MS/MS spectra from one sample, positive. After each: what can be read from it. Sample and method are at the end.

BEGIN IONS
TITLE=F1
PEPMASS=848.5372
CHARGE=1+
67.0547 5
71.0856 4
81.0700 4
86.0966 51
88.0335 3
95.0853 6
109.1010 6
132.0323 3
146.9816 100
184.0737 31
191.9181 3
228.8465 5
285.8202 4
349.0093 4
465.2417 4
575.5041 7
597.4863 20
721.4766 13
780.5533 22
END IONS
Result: Tentative composition C45H80NNaO10P+. This ion alone may not settle the call. Retention 10.4 min.
Peak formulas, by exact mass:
67.0547: C5H7+
86.0966: C5H12N+
95.0853: C7H11+
109.1010: C8H13+
146.9816: C2H5NaO4P+
575.5041: C37H67O4+

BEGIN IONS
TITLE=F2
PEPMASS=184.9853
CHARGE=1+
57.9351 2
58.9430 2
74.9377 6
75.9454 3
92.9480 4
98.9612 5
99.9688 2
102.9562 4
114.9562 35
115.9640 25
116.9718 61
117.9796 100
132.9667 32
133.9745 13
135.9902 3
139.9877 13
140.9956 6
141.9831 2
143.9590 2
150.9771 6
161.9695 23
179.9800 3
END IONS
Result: Reads as inorganic or metal-containing ion. Retention 10.4 min.

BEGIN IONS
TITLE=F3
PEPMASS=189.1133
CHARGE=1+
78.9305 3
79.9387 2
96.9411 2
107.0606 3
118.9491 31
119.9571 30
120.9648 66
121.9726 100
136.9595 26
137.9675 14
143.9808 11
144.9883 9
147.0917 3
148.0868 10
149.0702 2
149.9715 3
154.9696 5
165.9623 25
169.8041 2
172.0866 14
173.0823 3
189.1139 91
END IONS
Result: Reads as inorganic or metal-containing ion. Retention 10.4 min.

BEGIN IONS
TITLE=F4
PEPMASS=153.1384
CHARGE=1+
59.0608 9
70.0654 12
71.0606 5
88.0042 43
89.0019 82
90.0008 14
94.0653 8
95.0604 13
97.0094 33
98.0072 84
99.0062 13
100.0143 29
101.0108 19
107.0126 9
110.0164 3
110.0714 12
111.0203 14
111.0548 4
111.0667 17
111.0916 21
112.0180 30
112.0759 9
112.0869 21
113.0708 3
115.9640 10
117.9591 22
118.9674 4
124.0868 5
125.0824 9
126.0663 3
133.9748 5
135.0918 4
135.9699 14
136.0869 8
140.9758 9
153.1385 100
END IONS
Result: Tentative composition C9H17N2+. This scan alone may not settle the call. Some main peaks are unassigned, so the spectrum may be mixed. Retention 10.4 min.

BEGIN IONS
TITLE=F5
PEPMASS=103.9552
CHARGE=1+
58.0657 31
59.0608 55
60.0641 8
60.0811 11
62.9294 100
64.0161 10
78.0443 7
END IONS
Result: Reads as inorganic or metal-containing ion. This scan alone may not settle the call. Retention 10.4 min.

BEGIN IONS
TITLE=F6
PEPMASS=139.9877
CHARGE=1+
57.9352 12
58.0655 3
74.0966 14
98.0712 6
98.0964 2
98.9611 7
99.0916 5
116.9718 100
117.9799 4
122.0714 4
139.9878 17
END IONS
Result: Likely nickel adduct ion: NiC4H6N2+. Retention 10.4 min.

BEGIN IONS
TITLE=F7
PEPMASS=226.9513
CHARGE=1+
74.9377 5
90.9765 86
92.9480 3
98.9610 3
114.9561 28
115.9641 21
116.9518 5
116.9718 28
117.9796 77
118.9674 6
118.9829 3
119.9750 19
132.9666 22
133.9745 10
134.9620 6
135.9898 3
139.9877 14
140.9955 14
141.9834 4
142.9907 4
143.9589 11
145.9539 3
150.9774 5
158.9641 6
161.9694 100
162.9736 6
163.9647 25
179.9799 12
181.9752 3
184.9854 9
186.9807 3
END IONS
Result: Reads as inorganic or metal-containing ion. Retention 10.4 min.

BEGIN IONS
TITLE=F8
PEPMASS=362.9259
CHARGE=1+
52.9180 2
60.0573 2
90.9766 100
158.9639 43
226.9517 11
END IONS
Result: Likely salt cluster ion: C5H5O10Na6+. Retention 10.4 min.

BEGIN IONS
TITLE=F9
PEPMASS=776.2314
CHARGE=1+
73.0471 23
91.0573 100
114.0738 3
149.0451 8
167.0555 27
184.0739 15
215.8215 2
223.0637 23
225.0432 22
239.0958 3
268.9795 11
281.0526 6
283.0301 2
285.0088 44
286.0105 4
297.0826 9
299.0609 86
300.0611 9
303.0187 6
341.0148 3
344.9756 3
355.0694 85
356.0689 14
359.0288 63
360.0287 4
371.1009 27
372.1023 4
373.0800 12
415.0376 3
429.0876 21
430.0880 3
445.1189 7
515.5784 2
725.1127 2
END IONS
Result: Reads as siloxane background ion. Retention 10.4 min.

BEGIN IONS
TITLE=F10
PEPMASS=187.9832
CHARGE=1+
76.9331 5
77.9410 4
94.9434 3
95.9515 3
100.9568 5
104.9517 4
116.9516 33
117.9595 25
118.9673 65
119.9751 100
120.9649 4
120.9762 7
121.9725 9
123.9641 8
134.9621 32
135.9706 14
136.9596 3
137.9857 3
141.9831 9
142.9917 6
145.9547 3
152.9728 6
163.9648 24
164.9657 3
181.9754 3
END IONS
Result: Reads as inorganic or metal-containing ion. Retention 10.4 min.

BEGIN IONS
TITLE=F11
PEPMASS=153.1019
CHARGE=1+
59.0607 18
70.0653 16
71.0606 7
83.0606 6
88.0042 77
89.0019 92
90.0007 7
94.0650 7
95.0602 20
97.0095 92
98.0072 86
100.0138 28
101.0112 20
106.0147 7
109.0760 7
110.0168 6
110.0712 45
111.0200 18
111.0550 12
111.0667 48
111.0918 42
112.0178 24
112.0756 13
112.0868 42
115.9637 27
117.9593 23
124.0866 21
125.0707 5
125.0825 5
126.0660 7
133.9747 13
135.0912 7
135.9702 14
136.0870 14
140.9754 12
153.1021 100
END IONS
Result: Tentative composition C8H13N2O+. The call may need more than this one scan. Retention 10.5 min.

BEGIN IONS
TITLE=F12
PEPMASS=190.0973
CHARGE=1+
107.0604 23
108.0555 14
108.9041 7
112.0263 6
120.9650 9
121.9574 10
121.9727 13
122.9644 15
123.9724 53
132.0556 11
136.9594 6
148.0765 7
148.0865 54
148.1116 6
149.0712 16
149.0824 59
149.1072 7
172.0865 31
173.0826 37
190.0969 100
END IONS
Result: Tentative composition C10H12N3O+. Retention 10.5 min.

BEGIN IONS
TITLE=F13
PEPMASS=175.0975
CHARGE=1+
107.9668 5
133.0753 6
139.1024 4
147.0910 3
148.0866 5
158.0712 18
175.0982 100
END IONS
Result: Tentatively 6-methylquinazoline-2,4-diamine, Cc1ccc2nc(N)nc(N)c2c1 (C9H10N4, [M+H]+). Retention 10.5 min.
Ranked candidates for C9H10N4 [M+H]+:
6-methylquinazoline-2,4-diamine, Cc1ccc2nc(N)nc(N)c2c1, p=0.53
5-imino-1-phenyl-4H-pyrazol-3-amine, N=C1CC(N)=NN1c1ccccc1, p=0.05
something else, p=0.42
Peak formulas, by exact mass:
133.0753: C8H9N2+ loss of CH2N2
148.0866: C8H10N3+ loss of HCN
158.0712: C9H8N3+ loss of NH3
175.0982: C9H11N4+ precursor

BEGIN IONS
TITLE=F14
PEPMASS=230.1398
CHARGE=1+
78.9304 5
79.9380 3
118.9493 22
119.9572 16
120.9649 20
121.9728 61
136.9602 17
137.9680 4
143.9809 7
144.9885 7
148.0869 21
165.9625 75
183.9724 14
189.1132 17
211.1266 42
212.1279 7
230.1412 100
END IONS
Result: Tentative composition C12H16N5+. This ion alone may not settle the call. Some main peaks are unassigned, so the spectrum may be mixed. Retention 10.5 min.

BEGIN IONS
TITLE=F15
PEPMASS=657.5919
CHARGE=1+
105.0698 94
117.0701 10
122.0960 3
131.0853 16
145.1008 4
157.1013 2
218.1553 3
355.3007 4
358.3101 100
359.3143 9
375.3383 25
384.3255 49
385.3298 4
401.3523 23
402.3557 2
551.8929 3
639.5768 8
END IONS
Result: Tentative composition C42H77N2O3+. Retention 10.5 min.
Peak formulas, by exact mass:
105.0698: C8H9+
117.0701: C9H9+
131.0853: C10H11+
358.3101: C24H40NO+
375.3383: C24H43N2O+
384.3255: C26H42NO+
401.3523: C26H45N2O+

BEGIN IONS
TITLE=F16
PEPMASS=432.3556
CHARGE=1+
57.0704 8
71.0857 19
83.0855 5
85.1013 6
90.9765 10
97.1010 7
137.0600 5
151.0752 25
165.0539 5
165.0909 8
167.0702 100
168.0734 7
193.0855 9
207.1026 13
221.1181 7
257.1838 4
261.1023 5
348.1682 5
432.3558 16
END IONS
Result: Not annotated. Retention 10.6 min.

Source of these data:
Source: Homo sapiens
Mass spectrometer: Q Exactive
Preparation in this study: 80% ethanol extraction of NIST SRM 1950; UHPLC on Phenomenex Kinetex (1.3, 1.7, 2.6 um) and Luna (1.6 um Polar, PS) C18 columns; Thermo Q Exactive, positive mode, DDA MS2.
Method: Kinetex 1.3 um C18
Extract: 80% ethanol
Material: serum (NIST SRM 1950)
Dose: dilution factor 125
Dataset: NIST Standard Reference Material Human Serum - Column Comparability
Tags: GNPS, NIST, Serum, Chromatography
